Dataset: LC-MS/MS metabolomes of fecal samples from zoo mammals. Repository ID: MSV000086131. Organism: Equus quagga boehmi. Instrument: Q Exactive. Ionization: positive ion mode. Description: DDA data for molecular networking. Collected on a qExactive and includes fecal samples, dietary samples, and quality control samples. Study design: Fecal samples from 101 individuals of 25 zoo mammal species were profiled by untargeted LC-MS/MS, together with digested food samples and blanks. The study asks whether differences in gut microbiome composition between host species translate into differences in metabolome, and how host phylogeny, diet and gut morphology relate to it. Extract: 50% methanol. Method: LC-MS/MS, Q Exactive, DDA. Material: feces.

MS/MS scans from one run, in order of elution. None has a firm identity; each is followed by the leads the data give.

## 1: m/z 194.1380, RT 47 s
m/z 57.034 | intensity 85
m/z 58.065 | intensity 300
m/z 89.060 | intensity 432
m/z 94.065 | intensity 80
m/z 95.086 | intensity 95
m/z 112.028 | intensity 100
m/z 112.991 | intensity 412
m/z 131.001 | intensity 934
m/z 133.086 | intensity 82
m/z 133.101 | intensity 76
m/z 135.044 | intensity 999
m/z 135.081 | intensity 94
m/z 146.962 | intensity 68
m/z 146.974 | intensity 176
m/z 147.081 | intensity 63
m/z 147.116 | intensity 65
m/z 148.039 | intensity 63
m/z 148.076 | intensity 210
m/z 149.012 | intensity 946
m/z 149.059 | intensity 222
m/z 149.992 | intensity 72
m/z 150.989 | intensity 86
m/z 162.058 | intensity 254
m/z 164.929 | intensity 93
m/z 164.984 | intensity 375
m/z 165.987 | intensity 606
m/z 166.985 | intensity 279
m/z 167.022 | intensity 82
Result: Ion formula probably C8H20NO4+.

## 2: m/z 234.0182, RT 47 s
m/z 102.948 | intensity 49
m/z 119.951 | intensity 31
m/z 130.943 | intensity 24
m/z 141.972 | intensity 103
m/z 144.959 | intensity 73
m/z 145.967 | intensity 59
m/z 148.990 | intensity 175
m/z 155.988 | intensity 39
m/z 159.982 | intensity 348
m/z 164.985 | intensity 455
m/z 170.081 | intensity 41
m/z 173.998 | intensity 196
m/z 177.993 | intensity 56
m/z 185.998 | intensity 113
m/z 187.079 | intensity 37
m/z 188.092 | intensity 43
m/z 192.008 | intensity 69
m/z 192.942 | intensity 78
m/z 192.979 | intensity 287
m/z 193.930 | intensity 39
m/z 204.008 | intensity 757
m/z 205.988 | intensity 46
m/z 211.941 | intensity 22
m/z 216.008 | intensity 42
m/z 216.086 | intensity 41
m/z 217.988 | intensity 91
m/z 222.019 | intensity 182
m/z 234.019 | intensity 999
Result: Probably not a sample metabolite as such: iron adduct ion, FeC7H14O5+. Confidence 0.87.

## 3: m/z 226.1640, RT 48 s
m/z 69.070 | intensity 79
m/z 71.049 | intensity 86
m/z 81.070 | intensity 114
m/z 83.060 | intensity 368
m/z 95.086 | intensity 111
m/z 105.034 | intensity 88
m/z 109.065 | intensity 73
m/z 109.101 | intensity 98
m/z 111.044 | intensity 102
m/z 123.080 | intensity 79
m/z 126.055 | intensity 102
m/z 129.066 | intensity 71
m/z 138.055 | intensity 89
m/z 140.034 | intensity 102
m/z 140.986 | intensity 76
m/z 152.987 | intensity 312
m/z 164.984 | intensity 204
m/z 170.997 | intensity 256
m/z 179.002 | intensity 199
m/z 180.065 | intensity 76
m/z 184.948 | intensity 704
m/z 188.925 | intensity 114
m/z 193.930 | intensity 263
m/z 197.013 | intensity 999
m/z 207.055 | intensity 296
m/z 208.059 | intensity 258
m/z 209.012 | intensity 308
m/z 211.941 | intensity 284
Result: Low-mass fragments fit 109.101 C8H13+, 95.086 C7H11+, 81.070 C6H9+, 69.070 C5H9+. No confident formula. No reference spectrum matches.

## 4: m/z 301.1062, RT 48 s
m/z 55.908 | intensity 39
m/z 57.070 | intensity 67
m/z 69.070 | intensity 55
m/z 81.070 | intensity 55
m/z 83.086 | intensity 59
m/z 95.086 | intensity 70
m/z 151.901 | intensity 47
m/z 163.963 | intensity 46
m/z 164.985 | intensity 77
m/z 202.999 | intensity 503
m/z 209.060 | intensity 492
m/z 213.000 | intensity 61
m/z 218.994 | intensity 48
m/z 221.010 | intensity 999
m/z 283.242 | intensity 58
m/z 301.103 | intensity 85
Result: Low-mass fragments fit 95.086 C7H11+, 83.086 C6H11+, 81.070 C6H9+, 69.070 C5H9+, 57.070 C4H9+. No confident formula. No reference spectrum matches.

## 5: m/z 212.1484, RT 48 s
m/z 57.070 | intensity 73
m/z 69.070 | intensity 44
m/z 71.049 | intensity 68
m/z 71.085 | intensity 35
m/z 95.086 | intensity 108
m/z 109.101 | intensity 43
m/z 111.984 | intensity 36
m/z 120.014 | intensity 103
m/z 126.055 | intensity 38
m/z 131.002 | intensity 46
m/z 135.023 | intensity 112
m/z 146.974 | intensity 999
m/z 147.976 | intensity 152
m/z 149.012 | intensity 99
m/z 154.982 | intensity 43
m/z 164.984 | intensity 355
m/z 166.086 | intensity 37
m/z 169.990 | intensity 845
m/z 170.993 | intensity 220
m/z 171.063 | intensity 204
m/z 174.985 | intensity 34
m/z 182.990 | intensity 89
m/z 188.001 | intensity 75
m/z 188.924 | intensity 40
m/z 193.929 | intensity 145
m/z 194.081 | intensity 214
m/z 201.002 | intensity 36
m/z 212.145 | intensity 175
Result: Ion formula probably C8H22NO5+. Another ion of the same compound would help confirm this. Much of the strong signal is not assigned to this ion.

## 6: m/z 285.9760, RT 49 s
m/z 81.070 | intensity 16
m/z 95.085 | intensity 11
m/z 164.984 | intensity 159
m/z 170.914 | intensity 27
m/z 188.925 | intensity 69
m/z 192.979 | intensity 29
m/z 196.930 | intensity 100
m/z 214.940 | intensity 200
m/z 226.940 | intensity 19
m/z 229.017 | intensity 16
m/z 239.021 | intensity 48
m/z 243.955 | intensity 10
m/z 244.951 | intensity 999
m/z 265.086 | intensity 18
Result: Reads as inorganic or metal-containing ion. Confidence 0.80.

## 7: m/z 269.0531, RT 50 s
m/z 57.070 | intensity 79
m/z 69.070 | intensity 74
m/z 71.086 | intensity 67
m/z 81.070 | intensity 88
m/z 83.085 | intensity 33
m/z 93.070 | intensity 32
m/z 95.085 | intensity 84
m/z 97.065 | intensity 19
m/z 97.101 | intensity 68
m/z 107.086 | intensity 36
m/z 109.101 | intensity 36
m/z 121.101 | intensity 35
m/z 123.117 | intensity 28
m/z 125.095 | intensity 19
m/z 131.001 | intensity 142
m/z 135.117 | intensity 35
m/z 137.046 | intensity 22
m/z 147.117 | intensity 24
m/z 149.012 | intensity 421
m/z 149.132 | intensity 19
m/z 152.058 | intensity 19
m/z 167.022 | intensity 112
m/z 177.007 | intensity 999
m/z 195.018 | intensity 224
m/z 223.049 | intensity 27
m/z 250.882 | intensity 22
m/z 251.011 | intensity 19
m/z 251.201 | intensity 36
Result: Reads as metal adduct ion. A better scan would help confirm this. Confidence 0.75.

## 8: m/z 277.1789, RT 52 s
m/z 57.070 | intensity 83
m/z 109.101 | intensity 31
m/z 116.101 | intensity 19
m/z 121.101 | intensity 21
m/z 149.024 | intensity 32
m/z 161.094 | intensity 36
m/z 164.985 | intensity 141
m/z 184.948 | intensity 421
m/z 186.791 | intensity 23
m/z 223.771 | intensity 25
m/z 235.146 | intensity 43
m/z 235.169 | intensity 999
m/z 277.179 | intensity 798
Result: Ion formula probably C17H25O3+. Confidence 0.68.
Ranked candidates for C17H24O3 [M+H]+: 0.13 (2,6-ditert-butyl-4-formylphenyl) acetate, CC(=O)Oc1c(C(C)(C)C)cc(C=O)cc1C(C)(C)C; 0.05 (2,4-ditert-butyl-6-formylphenyl) acetate, CC(=O)Oc1c(C=O)cc(C(C)(C)C)cc1C(C)(C)C; 0.82 something else
Peaks: 277.179 = C17H25O3+ precursor; 235.169 = C15H23O2+ loss of C2H2O; 57.070 = C4H9+

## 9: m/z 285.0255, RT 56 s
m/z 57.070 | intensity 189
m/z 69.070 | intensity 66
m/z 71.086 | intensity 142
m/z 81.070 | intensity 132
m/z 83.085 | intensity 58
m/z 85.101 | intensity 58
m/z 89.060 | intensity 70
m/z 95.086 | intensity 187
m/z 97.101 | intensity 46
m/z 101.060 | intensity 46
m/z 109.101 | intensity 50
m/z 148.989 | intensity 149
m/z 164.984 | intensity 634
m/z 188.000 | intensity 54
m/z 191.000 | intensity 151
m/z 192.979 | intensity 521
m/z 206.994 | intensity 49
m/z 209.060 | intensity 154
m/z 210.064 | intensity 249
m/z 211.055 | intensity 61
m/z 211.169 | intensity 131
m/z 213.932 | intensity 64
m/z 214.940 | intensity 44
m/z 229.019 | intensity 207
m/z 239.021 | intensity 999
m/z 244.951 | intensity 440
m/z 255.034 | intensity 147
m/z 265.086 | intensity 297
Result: Probably not a sample metabolite as such: iron adduct ion, FeC7H17O8+. A better scan would help confirm this. Confidence 0.74.

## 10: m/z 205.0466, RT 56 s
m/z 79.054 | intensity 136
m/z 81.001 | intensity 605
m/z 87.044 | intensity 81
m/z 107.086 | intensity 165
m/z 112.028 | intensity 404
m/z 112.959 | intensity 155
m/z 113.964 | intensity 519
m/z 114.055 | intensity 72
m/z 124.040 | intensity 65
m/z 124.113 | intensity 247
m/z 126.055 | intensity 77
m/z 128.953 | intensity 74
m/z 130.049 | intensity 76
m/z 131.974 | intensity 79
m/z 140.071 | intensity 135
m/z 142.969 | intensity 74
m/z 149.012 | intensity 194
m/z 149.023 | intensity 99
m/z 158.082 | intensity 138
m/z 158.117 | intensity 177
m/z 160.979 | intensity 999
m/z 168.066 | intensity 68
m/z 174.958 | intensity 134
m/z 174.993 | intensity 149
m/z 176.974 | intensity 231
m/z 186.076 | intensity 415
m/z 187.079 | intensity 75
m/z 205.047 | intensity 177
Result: Ion formula probably C6H14KO5+. Another ion of the same compound would help confirm this. Much of the strong signal is not assigned to this ion.

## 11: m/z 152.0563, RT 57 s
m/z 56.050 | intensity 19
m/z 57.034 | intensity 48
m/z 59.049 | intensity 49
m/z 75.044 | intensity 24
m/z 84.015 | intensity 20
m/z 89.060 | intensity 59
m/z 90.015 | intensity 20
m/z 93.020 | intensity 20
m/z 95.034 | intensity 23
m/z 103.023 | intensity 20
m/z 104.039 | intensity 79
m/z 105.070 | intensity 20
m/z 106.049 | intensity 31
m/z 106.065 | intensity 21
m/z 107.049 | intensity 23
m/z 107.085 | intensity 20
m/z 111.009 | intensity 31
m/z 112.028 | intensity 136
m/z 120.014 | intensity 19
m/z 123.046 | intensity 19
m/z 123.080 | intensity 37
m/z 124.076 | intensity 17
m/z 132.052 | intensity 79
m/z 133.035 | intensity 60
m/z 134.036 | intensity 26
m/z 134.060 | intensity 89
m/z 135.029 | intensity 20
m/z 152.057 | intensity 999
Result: Ion formula probably C5H6N5O+.

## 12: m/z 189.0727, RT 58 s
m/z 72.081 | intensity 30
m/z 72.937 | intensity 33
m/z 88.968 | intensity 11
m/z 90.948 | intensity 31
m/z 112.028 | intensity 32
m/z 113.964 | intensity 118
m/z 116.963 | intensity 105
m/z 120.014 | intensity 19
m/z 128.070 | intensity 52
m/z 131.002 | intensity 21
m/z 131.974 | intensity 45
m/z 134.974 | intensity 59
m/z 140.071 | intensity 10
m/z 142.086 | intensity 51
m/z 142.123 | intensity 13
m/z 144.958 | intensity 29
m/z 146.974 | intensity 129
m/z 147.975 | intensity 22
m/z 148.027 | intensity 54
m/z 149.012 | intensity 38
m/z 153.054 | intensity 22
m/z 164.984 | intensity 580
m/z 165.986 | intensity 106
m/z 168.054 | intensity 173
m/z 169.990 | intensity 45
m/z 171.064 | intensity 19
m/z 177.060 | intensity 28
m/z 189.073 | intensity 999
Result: The ion is C6H14NaO5+. Another ion of the same compound would help confirm this. Much of the strong signal is not assigned to this ion.

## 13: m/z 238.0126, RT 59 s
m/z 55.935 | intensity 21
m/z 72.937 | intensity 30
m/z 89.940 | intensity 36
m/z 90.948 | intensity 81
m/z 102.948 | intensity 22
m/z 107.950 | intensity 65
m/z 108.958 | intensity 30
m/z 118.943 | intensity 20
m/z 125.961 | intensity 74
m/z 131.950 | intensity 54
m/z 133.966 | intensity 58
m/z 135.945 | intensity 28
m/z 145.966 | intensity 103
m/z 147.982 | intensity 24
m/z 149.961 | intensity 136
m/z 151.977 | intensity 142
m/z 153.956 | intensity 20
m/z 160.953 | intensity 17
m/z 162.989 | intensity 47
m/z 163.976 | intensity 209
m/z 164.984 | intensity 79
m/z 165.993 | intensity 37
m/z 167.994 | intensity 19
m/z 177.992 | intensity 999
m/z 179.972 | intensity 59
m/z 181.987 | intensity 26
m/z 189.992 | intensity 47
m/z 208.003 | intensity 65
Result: Reads as inorganic or metal-containing ion. Confidence 0.80.

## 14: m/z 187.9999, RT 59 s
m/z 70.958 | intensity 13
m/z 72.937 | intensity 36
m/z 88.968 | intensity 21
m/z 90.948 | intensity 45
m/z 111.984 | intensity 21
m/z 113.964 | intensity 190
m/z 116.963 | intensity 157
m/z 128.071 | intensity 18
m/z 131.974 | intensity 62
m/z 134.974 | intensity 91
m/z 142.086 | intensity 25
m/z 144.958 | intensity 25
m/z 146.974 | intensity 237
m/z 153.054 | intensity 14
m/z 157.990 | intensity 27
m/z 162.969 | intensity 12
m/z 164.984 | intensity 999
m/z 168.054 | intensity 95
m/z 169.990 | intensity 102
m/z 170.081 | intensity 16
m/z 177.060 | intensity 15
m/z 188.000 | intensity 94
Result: Reads as inorganic or metal-containing ion. Confidence 0.80.

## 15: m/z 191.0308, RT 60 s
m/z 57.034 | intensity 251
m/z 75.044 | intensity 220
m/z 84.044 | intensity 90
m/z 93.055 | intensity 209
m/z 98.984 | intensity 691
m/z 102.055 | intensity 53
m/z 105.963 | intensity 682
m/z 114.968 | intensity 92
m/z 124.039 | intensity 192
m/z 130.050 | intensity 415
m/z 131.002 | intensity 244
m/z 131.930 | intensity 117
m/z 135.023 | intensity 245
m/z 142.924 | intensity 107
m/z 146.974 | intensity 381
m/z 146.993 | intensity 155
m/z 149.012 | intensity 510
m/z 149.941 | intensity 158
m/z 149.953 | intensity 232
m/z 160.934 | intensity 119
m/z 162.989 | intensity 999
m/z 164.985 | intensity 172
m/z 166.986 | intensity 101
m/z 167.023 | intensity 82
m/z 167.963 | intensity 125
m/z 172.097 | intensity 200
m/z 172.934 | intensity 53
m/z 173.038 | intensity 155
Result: Ion formula probably C8H8NaO4+. Another ion of the same compound would help confirm this. Much of the strong signal is not assigned to this ion.

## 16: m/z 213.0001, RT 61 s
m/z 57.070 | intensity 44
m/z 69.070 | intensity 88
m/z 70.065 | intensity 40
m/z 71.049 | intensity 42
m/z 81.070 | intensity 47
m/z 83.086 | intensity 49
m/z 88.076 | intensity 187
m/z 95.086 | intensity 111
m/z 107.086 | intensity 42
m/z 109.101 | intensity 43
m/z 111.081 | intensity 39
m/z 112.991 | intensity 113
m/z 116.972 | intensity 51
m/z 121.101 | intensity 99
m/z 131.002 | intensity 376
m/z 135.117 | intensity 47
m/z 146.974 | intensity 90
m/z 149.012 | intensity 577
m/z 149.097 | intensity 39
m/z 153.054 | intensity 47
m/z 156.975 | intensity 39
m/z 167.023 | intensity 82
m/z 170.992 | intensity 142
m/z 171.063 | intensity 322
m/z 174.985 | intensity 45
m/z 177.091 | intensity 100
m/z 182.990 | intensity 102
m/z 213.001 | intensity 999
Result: Precursor loses CH2O to 182.990. No confident formula. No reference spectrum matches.

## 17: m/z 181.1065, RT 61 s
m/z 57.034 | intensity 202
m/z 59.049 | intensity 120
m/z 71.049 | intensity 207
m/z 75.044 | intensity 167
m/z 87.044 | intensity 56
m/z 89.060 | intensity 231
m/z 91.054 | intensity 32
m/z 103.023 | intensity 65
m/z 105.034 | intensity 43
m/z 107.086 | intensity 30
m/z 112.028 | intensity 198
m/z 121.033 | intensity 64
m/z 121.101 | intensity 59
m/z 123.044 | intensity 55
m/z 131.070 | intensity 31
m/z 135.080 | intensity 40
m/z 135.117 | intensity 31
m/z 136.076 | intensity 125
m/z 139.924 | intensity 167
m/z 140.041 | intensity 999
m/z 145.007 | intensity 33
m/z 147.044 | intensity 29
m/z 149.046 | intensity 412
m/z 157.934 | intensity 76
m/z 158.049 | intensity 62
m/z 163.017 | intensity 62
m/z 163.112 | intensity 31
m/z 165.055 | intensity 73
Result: Ion formula probably C7H17O5+. A better scan would help confirm this. Much of the strong signal is not assigned to this ion.

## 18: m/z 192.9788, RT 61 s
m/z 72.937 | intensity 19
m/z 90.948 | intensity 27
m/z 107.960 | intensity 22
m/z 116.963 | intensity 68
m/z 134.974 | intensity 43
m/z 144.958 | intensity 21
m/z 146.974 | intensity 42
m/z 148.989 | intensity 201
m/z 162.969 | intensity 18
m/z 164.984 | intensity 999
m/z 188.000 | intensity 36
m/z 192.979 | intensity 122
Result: Reads as inorganic or metal-containing ion. Confidence 0.80.

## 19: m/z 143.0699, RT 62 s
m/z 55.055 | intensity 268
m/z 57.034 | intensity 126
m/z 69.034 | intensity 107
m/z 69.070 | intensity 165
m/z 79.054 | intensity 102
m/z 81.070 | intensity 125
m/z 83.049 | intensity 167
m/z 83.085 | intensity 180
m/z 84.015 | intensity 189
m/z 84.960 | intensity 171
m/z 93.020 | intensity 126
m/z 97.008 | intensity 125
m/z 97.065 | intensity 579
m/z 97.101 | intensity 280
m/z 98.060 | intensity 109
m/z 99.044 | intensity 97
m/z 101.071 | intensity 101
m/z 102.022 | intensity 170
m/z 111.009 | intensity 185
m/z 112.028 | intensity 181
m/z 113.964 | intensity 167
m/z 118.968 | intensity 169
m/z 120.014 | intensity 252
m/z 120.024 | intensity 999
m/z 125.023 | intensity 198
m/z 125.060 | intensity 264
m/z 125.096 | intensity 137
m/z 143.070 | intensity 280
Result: The ion is C7H11O3+.
